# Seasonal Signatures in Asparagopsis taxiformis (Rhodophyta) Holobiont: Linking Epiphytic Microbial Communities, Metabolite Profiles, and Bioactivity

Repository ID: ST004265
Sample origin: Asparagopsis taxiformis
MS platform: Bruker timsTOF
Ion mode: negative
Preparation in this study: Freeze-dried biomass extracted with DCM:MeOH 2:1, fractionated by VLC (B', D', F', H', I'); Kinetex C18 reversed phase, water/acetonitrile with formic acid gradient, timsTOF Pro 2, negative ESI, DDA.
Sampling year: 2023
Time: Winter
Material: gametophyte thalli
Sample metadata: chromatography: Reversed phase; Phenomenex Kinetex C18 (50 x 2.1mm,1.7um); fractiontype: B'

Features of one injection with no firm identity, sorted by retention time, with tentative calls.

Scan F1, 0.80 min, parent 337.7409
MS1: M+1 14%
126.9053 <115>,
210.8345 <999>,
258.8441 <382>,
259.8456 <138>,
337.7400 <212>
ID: Reads as inorganic or metal-containing ion. Estimated probability 0.80.

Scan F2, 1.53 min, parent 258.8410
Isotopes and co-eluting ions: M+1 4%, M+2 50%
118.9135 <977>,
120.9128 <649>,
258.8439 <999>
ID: Reads as inorganic or metal-containing ion. A better scan would help confirm this. Estimated probability 0.78.

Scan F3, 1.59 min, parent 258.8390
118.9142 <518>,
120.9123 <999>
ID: Reads as inorganic or metal-containing ion. Estimated probability 0.80.

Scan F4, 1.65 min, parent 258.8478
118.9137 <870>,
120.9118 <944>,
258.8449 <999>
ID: Reads as inorganic or metal-containing ion. Estimated probability 0.80.

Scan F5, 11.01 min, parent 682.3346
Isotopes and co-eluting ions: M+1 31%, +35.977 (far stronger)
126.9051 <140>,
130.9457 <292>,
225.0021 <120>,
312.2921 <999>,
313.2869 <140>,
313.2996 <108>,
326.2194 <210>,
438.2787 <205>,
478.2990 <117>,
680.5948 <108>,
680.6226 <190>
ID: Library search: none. Ranked ion formulas (unconfirmed): C36H48N3O10- (score 0.13, explains 66%).

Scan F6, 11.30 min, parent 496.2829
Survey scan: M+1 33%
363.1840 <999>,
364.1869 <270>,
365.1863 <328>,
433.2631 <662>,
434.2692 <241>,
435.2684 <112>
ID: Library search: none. Ranked ion formulas (unconfirmed): C28H38N3O5- (score 0.09, explains 91%).
